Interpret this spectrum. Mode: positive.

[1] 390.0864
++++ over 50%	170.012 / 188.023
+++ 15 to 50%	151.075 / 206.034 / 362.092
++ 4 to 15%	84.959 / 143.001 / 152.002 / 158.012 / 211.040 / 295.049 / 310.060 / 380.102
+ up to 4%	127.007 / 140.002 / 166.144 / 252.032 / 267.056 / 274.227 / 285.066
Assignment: Fragments with one fitting formula: 151.075 C9H11O2+. Formula: undetermined. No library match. Elutes at 479 s.

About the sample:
Organism: Piper arboreum
Method: Orbitrap ID-X, LC-MS/MS
Project: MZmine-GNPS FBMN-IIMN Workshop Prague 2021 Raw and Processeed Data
